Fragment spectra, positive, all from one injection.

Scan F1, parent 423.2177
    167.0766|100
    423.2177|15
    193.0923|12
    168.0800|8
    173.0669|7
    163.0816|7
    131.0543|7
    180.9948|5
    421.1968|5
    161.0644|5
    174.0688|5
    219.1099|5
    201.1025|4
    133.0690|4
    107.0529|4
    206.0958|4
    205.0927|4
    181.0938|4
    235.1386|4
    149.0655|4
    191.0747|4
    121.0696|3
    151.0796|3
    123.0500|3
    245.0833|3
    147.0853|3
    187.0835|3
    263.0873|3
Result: Formula candidates: C18H35N2O7S+ 0.20. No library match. RT = 3.5 min

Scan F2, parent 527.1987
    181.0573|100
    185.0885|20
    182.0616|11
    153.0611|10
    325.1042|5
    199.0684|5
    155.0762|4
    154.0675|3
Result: Formula candidates: C25H37O8P2+ 0.11. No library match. RT = 3.8 min

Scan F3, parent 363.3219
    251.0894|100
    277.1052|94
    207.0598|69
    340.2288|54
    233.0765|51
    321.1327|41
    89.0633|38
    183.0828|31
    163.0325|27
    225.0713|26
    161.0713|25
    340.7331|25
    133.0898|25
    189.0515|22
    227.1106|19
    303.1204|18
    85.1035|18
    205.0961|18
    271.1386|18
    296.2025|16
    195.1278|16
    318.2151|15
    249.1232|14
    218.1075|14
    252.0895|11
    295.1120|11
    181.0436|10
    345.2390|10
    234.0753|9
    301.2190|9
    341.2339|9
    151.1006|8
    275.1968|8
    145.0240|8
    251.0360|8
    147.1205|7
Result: Best ion formula, uncertain: C22H44NaO2+. Another ion of the same compound would help confirm this. RT = 7.4 min

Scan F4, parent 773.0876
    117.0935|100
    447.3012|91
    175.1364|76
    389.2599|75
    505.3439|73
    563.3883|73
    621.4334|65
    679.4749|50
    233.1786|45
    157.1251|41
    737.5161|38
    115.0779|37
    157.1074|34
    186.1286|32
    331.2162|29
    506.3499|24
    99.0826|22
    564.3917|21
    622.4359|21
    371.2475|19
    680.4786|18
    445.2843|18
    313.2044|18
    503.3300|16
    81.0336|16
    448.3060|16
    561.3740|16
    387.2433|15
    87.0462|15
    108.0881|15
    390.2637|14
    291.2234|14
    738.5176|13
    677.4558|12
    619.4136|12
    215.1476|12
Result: Fragments with one fitting formula: 157.1251 C9H17O2+, 117.0935 C6H13O2+, 115.0779 C6H11O2+, 99.0826 C6H11O+, 87.0462 C4H7O2+. Formula: undetermined. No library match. RT = 9.6 min

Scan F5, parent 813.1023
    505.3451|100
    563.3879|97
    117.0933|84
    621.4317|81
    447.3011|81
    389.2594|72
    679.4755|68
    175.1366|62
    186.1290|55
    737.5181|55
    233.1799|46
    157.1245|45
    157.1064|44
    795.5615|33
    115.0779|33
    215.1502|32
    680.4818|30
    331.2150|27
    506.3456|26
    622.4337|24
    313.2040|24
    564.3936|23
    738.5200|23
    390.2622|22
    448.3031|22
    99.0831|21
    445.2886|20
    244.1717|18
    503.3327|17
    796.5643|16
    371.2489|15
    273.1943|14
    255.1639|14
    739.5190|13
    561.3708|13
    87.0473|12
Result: Fragments with one fitting formula: 117.0933 C6H13O2+, 115.0779 C6H11O2+. Formula: undetermined. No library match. RT = 9.8 min

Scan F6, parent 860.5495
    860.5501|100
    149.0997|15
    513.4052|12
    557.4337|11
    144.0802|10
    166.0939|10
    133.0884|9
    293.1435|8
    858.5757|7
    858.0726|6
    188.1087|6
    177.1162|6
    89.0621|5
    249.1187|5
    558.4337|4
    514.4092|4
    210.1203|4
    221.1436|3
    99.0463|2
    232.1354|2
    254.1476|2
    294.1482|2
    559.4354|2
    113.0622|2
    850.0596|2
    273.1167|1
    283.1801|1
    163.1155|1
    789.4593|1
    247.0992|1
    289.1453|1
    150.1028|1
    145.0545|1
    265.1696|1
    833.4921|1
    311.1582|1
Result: Fragments with one fitting formula: 113.0622 C6H9O2+, 99.0463 C5H7O2+, 89.0621 C4H9O2+. Often a marker: 89.0621 (polyethylene glycol unit); isomers are possible. Formula: undetermined. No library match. RT = 9.9 min

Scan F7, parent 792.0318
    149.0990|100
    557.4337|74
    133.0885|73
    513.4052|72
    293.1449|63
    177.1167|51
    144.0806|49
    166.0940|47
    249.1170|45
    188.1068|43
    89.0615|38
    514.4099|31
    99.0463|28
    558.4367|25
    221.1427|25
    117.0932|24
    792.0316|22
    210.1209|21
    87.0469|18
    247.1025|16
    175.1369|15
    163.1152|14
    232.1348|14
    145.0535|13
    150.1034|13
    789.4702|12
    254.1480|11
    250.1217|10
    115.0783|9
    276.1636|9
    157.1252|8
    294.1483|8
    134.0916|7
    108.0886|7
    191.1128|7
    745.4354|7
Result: Fragments with one fitting formula: 157.1252 C9H17O2+, 99.0463 C5H7O2+, 89.0615 C4H9O2+. Often a marker: 89.0615 (polyethylene glycol unit); isomers are possible. Formula: undetermined. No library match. RT = 9.9 min

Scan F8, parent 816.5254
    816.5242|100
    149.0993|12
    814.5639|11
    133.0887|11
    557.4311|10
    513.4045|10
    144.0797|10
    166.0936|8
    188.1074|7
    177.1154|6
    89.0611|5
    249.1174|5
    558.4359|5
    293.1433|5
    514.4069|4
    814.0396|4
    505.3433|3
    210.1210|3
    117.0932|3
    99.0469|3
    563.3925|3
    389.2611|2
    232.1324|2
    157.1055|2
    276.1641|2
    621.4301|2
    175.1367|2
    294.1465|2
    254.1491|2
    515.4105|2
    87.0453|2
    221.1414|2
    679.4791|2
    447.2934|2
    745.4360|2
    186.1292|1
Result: Fragments with one fitting formula: 89.0611 C4H9O2+, 87.0453 C4H7O2+. Often a marker: 89.0611 (polyethylene glycol unit); isomers are possible. Formula: undetermined. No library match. RT = 9.9 min

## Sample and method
Species: Homo sapiens
Acquired on: maXis
Preparation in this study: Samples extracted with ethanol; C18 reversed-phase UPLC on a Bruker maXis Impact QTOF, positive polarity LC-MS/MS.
Method: C18 RP-UPLC maXis Impact positive mode
Material: feces
Clinical group: healthy late preterm infant
MassIVE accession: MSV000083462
